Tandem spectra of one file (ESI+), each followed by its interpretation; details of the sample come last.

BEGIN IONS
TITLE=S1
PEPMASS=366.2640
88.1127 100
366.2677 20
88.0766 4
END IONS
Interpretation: Tentative composition C21H36NO4+. Confidence 0.85. Retention 8.0 min.
Fragment ions: 88.1127 C5H14N+

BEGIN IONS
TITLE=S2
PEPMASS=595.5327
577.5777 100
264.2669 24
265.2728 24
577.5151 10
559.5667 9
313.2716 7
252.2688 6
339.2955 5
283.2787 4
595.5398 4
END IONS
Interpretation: Tentative composition C37H71O5+. Much of the strong signal is not assigned to this ion. Retention 8.0 min.

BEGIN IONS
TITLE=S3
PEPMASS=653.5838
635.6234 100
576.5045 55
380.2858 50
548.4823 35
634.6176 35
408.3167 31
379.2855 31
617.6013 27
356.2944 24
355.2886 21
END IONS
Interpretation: Tentative composition C39H77N2O5+. This ion alone may not settle the call. Retention 8.0 min.

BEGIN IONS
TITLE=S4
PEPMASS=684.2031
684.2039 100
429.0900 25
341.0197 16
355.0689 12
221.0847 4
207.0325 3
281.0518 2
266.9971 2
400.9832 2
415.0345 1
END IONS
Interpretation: Likely siloxane background ion. Confidence 0.95. Retention 8.0 min.

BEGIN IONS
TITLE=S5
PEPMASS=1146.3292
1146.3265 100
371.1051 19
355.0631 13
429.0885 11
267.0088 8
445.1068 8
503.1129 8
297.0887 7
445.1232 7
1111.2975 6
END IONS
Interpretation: Likely siloxane background ion. A better scan would help confirm this. Confidence 0.93. Retention 8.1 min.

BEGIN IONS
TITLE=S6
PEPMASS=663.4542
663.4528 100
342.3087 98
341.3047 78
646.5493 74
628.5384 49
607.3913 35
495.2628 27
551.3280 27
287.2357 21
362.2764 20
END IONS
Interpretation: Tentative composition C42H64O4P+. Retention 8.1 min.

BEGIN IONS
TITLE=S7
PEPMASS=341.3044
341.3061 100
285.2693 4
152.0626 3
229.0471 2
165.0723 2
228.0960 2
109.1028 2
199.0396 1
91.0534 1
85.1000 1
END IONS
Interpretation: The ion is C21H41O3+. A better scan would help confirm this. Retention 8.1 min.

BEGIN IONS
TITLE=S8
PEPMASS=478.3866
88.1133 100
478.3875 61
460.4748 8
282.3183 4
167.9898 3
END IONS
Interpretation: Tentative composition C29H52NO4+. A better scan would help confirm this. Retention 8.1 min.

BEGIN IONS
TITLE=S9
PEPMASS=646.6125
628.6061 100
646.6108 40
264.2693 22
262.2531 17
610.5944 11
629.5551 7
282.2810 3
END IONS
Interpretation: The ion is C40H81NNaO3+. This ion alone may not settle the call. Retention 8.1 min.

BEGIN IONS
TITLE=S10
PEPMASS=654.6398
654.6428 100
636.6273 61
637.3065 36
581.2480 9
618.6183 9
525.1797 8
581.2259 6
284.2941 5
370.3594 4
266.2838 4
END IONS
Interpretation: Neutral losses: H2O to 636.6273, 2 H2O to 618.6183. Formula: undetermined. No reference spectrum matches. Retention 8.2 min.

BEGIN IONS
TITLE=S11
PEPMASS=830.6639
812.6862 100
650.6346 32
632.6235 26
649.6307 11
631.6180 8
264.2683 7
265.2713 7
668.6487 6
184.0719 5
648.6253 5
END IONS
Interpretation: The ion is C47H93NO8P+. A better scan would help confirm this. Retention 8.2 min.

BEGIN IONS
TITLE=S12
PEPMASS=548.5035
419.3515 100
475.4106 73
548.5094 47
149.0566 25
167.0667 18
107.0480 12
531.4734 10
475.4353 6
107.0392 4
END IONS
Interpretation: The ion is C35H66NO3+. A better scan would help confirm this. Retention 8.2 min.

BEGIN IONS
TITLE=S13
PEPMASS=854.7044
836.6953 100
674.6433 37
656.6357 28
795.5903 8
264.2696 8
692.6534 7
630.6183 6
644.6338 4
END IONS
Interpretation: A weak lead: HexCer 44:2;O3, C50H95NO9, [M+H]+. Confidence 0.50. Retention 8.2 min.
Fragment ions: 630.6183 C42H80NO2+ | 656.6357 C44H82NO2+ | 674.6433 C44H84NO3+ | 692.6534 C44H86NO4+ | 836.6953 C50H94NO8+ (loss of H2O)

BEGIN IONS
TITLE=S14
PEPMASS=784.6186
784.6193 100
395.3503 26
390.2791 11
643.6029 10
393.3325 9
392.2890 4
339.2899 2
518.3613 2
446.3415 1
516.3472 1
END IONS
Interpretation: Likely the lipid PE O-40:3 (C45H86NO7P, [M+H]+). A better scan would help confirm this. Confidence 0.84. Retention 8.2 min.
Fragment ions: 339.2899 C21H39O3+ | 390.2791 C27H36NO+ | 395.3503 C25H47O3+ | 518.3613 C27H53NO6P+ | 643.6029 C43H79O3+ | 784.6193 C45H87NO7P+ (precursor)

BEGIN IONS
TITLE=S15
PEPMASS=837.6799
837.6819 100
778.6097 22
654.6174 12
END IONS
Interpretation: Likely the lipid SM 42:1;O2 (C47H95N2O6P, [M+Na]+). Confidence 0.86. Retention 8.3 min.
Fragment ions: 778.6097 C44H86NNaO6P+ (loss of C3H9N) | 837.6819 C47H95N2NaO6P+ (precursor)

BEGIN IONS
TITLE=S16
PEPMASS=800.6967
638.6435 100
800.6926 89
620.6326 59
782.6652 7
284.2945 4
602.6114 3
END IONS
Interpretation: A weak lead: HexCer 41:0;O2, C47H93NO8, [M+H]+. Confidence 0.67. Retention 8.3 min.
Fragment ions: 620.6326 C41H82NO2+ | 638.6435 C41H84NO3+ | 800.6926 C47H94NO8+ (precursor)

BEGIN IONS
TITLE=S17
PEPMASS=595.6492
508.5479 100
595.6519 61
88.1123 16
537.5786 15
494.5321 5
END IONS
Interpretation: Likely inorganic or metal-containing ion. Confidence 0.80. Retention 8.4 min.

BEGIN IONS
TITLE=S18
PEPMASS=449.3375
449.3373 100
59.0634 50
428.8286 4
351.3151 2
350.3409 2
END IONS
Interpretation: Tentative composition C26H45N2O4+. This ion alone may not settle the call. Retention 8.5 min.

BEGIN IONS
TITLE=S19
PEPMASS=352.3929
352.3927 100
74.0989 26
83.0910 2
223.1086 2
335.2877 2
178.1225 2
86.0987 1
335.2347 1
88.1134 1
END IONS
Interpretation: Tentative composition C24H50N+. Retention 8.5 min.

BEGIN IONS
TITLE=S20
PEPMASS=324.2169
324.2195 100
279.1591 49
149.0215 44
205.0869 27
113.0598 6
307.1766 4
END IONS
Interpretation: Neutral losses: C2H7N to 279.1591. By mass alone: 113.0598 C6H9O2+. Formula: undetermined. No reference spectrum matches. Retention 8.6 min.

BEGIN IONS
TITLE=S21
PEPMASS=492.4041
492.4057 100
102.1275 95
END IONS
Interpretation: Tentative composition C30H54NO4+. Confidence 0.75. Retention 8.6 min.
Fragment ions: 102.1275 C6H16N+ | 492.4057 C30H54NO4+ (precursor)

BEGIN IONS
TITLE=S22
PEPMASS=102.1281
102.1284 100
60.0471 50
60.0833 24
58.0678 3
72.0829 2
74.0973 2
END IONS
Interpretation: Tentative composition C6H16N+. Retention 8.6 min.

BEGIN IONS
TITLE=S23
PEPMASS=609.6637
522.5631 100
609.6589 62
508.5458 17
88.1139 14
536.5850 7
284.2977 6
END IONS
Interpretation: Likely inorganic or metal-containing ion. Confidence 0.80. Retention 8.6 min.

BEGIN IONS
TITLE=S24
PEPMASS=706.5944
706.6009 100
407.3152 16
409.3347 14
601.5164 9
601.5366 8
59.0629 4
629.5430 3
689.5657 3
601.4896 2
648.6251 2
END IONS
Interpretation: Tentative composition C43H80NO6+. A better scan would help confirm this. Retention 8.6 min.

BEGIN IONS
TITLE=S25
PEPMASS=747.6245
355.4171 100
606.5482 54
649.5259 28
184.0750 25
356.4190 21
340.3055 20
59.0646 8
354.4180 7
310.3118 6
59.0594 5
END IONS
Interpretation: Tentative composition C45H83N2O6+. This ion alone may not settle the call. Retention 8.6 min.

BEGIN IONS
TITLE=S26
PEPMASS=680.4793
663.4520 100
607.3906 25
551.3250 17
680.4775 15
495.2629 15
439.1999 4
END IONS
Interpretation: [M+NH4]+ of C42H63O4P, probably Tris(2,4-di-tert-butylphenyl)phosphate, CC(C)(C)c1ccc(OP(=O)(Oc2ccc(C(C)(C)C)cc2C(C)(C)C)Oc2ccc(C(C)(C)C)cc2C(C)(C)C)c(C(C)(C)C)c1. Class: Organic phosphoric acids and derivatives. Confidence 0.73. Retention 8.7 min.
Fragment ions: 495.2629 C30H40O4P+ | 551.3250 C34H48O4P+ | 607.3906 C38H56O4P+ (loss of C4H11N) | 663.4520 C42H64O4P+ (loss of NH3) | 680.4775 C42H67NO4P+ (precursor)
Possible structures for C42H63O4P [M+NH4]+ (probability): Tris(2,4-di-tert-butylphenyl)phosphate, CC(C)(C)c1ccc(OP(=O)(Oc2ccc(C(C)(C)C)cc2C(C)(C)C)Oc2ccc(C(C)(C)C)cc2C(C)(C)C)c(C(C)(C)C)c1 0.73 | tris(3,5-ditert-butylphenyl) phosphate, CC(C)(C)c1cc(OP(=O)(Oc2cc(C(C)(C)C)cc(C(C)(C)C)c2)Oc2cc(C(C)(C)C)cc(C(C)(C)C)c2)cc(C(C)(C)C)c1 0.04 | not listed 0.23

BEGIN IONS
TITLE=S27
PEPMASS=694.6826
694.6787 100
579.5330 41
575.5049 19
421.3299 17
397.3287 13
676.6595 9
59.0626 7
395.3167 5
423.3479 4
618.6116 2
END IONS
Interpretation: Likely inorganic or metal-containing ion. A better scan would help confirm this. Confidence 0.78. Retention 8.7 min.

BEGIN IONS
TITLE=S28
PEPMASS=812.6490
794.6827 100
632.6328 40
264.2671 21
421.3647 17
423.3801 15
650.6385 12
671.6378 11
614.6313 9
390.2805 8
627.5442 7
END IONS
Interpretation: The ion is C47H91NO7P+. Retention 8.7 min.

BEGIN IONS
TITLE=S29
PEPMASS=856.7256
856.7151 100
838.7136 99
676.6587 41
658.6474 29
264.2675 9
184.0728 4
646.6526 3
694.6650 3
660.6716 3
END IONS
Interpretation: A weak lead: HexCer 44:1;O3, C50H97NO9, [M+H]+. Confidence 0.50. Retention 8.7 min.
Fragment ions: 264.2675 C18H34N+ | 658.6474 C44H84NO2+ | 676.6587 C44H86NO3+ | 838.7136 C50H96NO8+ (loss of H2O) | 856.7151 C50H98NO9+ (precursor)

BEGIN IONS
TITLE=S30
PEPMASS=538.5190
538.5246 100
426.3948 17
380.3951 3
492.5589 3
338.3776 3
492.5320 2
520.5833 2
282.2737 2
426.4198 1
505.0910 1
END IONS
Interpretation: Tentative formulas, best first: C34H68NO3+, score 0.51. Top candidate: [M+H]+ of C34H67NO3. Assuming C34H68NO3+: fragment formulas: 426.3948 C26H52NO3+, 338.3776 C23H48N+. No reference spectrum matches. Retention 8.7 min.

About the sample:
Organism: Mus musculus
Material: dorsal root ganglia
Strain: C57BL/6
Treatment: high-fat diet
Time: 16 weeks of age
Dataset: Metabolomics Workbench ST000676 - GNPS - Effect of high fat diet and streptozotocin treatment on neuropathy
